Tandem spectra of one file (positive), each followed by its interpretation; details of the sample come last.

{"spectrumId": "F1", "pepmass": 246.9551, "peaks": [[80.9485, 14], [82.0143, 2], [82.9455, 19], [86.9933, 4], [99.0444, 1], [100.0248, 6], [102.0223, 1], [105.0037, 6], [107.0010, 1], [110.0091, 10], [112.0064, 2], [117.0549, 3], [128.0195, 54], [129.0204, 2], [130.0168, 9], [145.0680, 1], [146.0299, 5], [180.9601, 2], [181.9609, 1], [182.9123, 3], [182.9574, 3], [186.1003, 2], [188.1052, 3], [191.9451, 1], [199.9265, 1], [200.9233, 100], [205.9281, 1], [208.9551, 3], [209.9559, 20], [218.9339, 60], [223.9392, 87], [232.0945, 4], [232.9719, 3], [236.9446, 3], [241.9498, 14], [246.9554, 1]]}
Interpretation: Likely inorganic or metal-containing ion. It comes off at 0.7 min.

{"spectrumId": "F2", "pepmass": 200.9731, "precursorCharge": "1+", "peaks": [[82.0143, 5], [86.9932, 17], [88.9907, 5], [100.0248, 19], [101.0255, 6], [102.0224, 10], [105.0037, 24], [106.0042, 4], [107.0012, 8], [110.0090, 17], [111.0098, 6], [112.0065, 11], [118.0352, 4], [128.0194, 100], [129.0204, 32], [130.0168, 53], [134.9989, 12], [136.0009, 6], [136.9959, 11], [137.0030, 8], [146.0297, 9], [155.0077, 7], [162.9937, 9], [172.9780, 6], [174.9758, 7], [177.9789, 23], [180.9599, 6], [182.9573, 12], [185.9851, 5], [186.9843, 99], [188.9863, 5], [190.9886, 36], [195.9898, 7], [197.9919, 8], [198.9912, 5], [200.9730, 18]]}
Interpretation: Reads as calcium adduct ion (CaC8H3NO3+). A better scan would help confirm this. It comes off at 0.6 min.

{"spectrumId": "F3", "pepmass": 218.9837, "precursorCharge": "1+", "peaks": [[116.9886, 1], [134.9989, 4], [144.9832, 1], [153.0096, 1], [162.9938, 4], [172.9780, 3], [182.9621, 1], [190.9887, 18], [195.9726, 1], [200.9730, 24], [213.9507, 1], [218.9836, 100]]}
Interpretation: Likely inorganic or metal-containing ion. A better scan would help confirm this. It comes off at 0.6 min.

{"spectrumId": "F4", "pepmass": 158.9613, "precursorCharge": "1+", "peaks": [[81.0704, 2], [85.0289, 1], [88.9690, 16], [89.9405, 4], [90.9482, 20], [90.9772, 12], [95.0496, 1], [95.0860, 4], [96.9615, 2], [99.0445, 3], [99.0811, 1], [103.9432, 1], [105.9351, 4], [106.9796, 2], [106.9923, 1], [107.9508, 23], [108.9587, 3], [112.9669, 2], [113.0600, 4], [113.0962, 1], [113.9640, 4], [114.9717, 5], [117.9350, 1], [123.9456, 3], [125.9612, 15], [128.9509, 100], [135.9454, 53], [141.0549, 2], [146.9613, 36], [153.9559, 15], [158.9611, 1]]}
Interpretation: Likely inorganic or metal-containing ion. It comes off at 0.5 min.

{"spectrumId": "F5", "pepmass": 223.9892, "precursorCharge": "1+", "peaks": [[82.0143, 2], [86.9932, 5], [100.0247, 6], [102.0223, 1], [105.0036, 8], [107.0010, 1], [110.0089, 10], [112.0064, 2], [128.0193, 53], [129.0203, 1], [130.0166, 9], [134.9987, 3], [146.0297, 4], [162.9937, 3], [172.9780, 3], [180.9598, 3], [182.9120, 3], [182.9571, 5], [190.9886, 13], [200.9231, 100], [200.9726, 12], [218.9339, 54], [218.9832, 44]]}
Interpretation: Likely inorganic or metal-containing ion. A better scan would help confirm this. It comes off at 0.6 min.

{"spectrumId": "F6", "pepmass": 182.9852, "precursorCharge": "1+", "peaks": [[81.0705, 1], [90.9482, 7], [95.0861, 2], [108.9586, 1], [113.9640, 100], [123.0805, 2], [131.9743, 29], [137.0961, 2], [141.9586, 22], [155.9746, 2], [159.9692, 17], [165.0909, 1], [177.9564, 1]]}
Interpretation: Likely inorganic or metal-containing ion. It comes off at 0.5 min.

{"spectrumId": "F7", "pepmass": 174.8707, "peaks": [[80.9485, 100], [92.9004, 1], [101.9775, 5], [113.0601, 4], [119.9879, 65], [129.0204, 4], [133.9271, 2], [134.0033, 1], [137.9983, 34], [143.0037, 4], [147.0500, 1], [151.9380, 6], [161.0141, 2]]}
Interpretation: Likely inorganic or metal-containing ion. It comes off at 0.8 min.

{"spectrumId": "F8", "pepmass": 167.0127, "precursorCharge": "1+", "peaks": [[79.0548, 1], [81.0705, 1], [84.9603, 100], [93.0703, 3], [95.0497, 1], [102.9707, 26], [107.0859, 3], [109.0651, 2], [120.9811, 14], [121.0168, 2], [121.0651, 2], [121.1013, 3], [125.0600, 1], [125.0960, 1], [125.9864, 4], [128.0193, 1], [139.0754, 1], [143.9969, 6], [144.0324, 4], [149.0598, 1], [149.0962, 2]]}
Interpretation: Likely inorganic or metal-containing ion. It comes off at 0.5 min.

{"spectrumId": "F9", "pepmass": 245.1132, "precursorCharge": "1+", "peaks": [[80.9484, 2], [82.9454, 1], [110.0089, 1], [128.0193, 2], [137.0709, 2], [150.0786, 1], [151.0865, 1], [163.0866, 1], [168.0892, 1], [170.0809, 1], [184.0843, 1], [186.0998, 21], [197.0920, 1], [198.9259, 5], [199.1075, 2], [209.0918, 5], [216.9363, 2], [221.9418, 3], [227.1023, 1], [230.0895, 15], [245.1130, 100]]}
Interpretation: [M+H]+ of C10H16N2O5, probably Palythine, COC1=C(NCC(=O)O)CC(O)(CO)CC1=N. Class: Carboxylic acids and derivatives. It comes off at 0.6 min.
Peak formulas, by exact mass: 245.1130 = precursor | 230.0895 = C9H14N2O5+• | 227.1023 = C10H15N2O4+ (loss of H2O) | 209.0918 = C10H13N2O3+ (loss of 2 H2O) | 199.1075 = C9H15N2O3+ (loss of CH2O2) | 197.0920 = C9H13N2O3+ (loss of CH4O2) | 151.0865 = C8H11N2O+ (loss of C2H6O4) | 137.0709 = C7H9N2O+ (loss of C3H8O4)
Candidates for C10H16N2O5 [M+H]+, with the chance of each: Palythine, COC1=C(NCC(=O)O)CC(O)(CO)CC1=N: 0.78 | none of these: 0.22

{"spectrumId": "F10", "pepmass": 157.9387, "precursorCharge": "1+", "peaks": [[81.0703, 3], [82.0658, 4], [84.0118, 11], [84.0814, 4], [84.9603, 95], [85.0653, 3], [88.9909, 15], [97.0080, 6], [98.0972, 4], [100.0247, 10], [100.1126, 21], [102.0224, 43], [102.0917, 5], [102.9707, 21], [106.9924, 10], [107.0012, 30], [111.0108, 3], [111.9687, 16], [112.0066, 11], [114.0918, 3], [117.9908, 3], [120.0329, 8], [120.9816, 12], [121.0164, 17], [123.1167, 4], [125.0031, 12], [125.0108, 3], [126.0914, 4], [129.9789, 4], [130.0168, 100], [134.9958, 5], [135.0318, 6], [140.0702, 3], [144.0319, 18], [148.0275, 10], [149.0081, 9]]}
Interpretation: Likely inorganic or metal-containing ion. A better scan would help confirm this. It comes off at 0.9 min.

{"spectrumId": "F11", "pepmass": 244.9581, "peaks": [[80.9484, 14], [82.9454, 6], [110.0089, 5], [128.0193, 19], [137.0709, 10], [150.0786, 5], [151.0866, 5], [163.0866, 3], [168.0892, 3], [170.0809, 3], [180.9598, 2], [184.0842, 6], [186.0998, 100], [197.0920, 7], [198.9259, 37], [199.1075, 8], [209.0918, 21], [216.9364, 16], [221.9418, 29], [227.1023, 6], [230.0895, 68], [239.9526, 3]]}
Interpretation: Likely inorganic or metal-containing ion. A better scan would help confirm this. It comes off at 0.7 min.

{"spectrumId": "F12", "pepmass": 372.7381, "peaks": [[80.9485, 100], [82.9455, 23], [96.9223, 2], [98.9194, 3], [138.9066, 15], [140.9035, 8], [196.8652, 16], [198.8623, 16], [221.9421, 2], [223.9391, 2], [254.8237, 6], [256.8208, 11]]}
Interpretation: Likely inorganic or metal-containing ion. It comes off at 0.7 min.

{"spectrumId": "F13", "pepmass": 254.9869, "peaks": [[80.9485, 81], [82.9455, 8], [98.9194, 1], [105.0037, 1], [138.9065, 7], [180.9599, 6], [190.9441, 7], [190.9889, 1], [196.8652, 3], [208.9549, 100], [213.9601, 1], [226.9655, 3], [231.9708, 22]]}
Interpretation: Likely inorganic or metal-containing ion. It comes off at 0.7 min.

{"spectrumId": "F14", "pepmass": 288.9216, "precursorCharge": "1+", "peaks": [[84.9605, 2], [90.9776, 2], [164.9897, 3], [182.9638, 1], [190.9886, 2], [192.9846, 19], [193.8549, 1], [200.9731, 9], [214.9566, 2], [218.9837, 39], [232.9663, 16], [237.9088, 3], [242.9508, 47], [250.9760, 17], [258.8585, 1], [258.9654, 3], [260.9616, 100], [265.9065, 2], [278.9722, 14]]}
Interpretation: Likely inorganic or metal-containing ion. It comes off at 0.5 min.

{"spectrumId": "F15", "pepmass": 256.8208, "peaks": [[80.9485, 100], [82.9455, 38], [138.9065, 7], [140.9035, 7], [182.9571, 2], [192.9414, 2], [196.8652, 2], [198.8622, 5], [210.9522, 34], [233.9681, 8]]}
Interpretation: Likely inorganic or metal-containing ion. It comes off at 0.8 min.

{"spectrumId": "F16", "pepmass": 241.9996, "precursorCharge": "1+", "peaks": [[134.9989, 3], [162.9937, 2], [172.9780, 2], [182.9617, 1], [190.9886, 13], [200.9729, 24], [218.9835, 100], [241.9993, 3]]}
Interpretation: Likely inorganic or metal-containing ion. It comes off at 0.6 min.

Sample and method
Organism listed for the study: Lingulodinium
Acquired on: Q Exactive
Setting: coastal pier, red tide bloom
Material: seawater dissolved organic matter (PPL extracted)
Method: positive mode
Title: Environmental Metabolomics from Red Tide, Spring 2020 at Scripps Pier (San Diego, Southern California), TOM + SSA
